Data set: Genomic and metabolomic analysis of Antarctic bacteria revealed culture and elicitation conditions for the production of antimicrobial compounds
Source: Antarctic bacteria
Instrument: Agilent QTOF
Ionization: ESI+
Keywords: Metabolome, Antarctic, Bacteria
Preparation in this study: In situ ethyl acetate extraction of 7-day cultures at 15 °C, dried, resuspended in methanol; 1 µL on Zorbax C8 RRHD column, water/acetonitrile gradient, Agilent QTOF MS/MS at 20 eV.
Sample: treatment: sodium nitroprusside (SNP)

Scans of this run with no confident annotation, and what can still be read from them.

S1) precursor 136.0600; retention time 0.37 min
67.027, 65; 92.020, 96; 94.039, 158; 95.057, 63; 108.074, 66; 109.047, 81; 110.032, 53; 119.033, 725 <C4H7O4+>; 120.035, 90; 136.060, 1000 <precursor>
Which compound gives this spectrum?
Best ion formula, uncertain: C4H10NO4+.

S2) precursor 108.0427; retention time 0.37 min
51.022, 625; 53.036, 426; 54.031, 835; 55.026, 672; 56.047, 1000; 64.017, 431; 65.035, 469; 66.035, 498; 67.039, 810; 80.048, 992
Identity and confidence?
Neutral losses: CO to 80.048. Small ions: 66.035 C4H4N+. No formula scored well. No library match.

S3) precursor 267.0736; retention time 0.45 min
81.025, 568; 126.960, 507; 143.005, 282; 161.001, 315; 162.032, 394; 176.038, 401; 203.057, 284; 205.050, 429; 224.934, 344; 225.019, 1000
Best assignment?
Best ion formula, uncertain: C10H16N2NaO3S+. A better scan would help confirm this.

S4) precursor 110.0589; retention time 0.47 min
53.037, 313 <C4H5+>; 54.033, 288 <C3H4N+>; 55.057, 182; 55.933, 250; 65.036, 166; 66.032, 435; 67.041, 1000; 80.049, 610 <C5H6N+>; 81.041, 154; 94.027, 402 <C5H4NO+>
Annotation?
C6H8NO+; most likely C6H7NO as [M+H]+. No structure assigned. Likely class: Pyridines and derivatives. A better scan would help confirm this.
Candidates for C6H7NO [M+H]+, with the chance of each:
- 6-Methyl-3-hydroxypyridine, Cc1ccc(O)cn1, p=32%
- something else, p=68%

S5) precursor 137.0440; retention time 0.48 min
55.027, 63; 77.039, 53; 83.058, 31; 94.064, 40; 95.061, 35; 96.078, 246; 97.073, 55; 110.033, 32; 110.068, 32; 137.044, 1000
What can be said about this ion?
The ion is C5H5N4O+. A better scan would help confirm this.

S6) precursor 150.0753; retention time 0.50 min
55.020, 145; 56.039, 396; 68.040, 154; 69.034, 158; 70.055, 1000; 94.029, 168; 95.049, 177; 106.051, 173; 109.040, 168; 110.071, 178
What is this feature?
Best ion formula, uncertain: C6H8N5+. A better scan would help confirm this. Some main peaks are unassigned, so the spectrum may be mixed.

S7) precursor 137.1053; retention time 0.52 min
54.034, 174 <C3H4N+>; 55.054, 171 <C4H7+>; 56.047, 540; 67.052, 134; 68.048, 336 <C4H6N+>; 77.036, 254; 95.059, 1000 <C5H7N2+>; 96.069, 780; 107.061, 136 <C6H7N2+>; 109.076, 212 <C6H9N2+>
What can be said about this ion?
C8H13N2+; most likely C8H12N2 as [M+H]+. No structure assigned.

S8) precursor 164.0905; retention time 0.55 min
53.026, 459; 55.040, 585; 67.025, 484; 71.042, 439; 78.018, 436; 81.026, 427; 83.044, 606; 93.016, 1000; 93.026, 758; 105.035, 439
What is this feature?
No formula scored well. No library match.

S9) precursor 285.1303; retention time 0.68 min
82.050, 79; 83.060, 87 <C4H7N2+>; 110.070, 1000 <C5H8N3+>; 120.081, 235 <C8H10N+>; 166.059, 232 <C7H8N3O2+>; 212.115, 346; 257.137, 194 <C14H17N4O+>; 258.137, 72; 268.106, 135 <C15H14N3O2+>; 285.131, 698 <precursor>
Identity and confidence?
Best ion formula, uncertain: C15H17N4O2+.

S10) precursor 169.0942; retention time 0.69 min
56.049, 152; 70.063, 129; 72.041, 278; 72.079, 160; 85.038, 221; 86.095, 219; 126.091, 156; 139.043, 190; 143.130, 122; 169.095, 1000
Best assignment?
Small ions: 86.095 C5H12N+, 85.038 C3H5N2O+, 70.063 C4H8N+, 56.049 C3H6N+. No formula scored well. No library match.

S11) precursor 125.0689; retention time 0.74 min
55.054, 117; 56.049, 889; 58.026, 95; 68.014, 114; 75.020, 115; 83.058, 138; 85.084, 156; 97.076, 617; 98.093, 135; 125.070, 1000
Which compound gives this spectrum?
Neutral losses: C2H2O to 83.058. Small ions: 56.049 C3H6N+, 55.054 C4H7+. No formula scored well. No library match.

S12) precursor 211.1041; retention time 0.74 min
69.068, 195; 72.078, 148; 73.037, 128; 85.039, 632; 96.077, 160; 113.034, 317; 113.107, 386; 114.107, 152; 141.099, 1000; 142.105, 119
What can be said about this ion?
Small ions: 113.107 C6H13N2+, 85.039 C3H5N2O+, 69.068 C5H9+. No formula scored well. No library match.

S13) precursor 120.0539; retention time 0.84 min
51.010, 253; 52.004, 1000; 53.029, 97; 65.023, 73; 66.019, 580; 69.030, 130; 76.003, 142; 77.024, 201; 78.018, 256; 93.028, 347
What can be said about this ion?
The ion is C6H6N3+. A better scan would help confirm this.

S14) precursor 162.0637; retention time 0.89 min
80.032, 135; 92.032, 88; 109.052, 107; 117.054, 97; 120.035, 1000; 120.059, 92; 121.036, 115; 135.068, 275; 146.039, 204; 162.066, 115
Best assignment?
Small ions: 117.054 C5H9O3+. No formula scored well. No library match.

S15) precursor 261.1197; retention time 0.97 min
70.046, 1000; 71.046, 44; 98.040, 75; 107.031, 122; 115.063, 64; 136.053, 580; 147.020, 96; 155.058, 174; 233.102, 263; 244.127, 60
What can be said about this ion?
Best ion formula, uncertain: C14H17N2O3+. A better scan would help confirm this.

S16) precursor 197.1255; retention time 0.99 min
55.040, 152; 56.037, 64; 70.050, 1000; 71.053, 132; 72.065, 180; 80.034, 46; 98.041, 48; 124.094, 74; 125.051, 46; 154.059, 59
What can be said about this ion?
The ion is C10H17N2O2+. A better scan would help confirm this. Some main peaks are unassigned, so the spectrum may be mixed.

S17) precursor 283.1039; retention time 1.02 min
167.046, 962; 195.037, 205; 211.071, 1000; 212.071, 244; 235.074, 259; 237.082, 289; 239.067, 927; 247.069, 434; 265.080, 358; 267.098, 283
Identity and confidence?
Best ion formula, uncertain: C16H15N2O3+. A better scan would help confirm this. Some main peaks are unassigned, so the spectrum may be mixed.

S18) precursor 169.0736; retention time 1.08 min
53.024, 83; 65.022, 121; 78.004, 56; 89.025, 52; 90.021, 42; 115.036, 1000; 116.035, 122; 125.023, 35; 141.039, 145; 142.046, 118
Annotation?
The ion is C11H9N2+. A better scan would help confirm this. Some main peaks are unassigned, so the spectrum may be mixed.

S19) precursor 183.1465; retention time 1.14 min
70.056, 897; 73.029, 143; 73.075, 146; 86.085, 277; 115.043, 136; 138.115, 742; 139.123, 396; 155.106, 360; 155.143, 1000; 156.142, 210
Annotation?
Best ion formula, uncertain: C10H19N2O+. A better scan would help confirm this.

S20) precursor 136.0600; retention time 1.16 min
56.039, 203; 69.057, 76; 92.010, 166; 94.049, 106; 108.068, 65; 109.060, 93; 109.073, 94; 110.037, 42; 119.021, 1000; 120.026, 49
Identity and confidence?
Best ion formula, uncertain: C5H6N5+. A better scan would help confirm this.

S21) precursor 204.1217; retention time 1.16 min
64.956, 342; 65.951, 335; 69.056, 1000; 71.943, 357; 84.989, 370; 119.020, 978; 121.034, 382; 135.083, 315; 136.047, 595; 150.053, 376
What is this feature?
The ion is C10H14N5+. A better scan would help confirm this. Some main peaks are unassigned, so the spectrum may be mixed.

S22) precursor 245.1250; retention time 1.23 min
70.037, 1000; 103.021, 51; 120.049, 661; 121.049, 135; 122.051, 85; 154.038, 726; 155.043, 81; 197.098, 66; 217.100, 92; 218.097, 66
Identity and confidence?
Best ion formula, uncertain: C14H17N2O2+. A better scan would help confirm this. Some main peaks are unassigned, so the spectrum may be mixed.

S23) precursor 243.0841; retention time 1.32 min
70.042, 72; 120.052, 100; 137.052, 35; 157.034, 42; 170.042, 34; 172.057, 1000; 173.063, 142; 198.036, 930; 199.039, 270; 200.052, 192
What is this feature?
Best ion formula, uncertain: C12H11N4O2+. A better scan would help confirm this. Some main peaks are unassigned, so the spectrum may be mixed.

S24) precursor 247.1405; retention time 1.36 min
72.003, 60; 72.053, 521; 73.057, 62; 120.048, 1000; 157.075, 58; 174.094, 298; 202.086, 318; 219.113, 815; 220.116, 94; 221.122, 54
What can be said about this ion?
Best ion formula, uncertain: C14H19N2O2+. A better scan would help confirm this.

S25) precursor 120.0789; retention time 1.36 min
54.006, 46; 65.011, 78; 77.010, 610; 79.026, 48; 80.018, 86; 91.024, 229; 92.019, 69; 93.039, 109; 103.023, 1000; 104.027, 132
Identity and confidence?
Best ion formula, uncertain: C6H11NNa+. This ion alone may not settle the call. Some main peaks are unassigned, so the spectrum may be mixed.

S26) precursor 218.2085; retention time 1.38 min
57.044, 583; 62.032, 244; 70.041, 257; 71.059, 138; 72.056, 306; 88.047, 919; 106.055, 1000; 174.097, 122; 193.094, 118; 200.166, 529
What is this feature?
The ion is C12H28NO2+. A better scan would help confirm this. Some main peaks are unassigned, so the spectrum may be mixed.

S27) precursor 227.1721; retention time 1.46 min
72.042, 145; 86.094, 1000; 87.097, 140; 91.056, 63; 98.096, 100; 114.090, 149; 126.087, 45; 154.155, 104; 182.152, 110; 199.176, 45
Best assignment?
Best ion formula, uncertain: C12H23N2O2+. A better scan would help confirm this. Some main peaks are unassigned, so the spectrum may be mixed.

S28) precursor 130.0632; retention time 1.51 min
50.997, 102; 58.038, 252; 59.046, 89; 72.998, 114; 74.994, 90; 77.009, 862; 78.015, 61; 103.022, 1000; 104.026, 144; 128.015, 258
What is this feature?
Best ion formula, uncertain: C9H8N+. A better scan would help confirm this.

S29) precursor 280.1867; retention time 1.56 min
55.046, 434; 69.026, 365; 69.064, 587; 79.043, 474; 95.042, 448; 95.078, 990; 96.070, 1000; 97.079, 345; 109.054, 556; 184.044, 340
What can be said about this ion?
Best ion formula, uncertain: C16H26NO3+. A better scan would help confirm this. Some main peaks are unassigned, so the spectrum may be mixed.

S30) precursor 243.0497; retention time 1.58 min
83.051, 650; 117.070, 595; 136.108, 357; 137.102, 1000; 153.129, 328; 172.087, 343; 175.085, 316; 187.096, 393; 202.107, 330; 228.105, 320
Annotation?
Best ion formula, uncertain: C14H8N2NaO+. This ion alone may not settle the call. Some main peaks are unassigned, so the spectrum may be mixed.

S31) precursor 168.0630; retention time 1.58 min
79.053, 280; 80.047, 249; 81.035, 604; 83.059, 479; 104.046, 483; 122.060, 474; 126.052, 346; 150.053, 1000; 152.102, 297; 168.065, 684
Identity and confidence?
The ion is C8H10NO3+. A better scan would help confirm this.

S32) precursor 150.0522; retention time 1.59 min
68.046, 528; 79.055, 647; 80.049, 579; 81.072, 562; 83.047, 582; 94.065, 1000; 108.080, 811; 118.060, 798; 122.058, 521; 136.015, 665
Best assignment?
Neutral losses: CO to 122.058. Small ions: 94.065 C6H8N+, 79.055 C6H7+. No formula scored well. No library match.

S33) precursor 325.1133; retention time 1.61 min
120.045, 33; 130.025, 27; 131.029, 22; 142.064, 29; 148.037, 370 <C8H6NO2+>; 149.041, 48; 160.075, 1000 <C10H10NO+>; 161.078, 147; 289.091, 43; 325.116, 148 <precursor>
Annotation?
C18H17N2O4+; most likely C18H16N2O4 as [M+H]+. No structure assigned.

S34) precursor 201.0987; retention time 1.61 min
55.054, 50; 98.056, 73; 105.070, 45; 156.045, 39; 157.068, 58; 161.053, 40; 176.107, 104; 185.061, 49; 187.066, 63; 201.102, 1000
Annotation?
Small ions: 105.070 C8H9+, 55.054 C4H7+. No formula scored well. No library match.
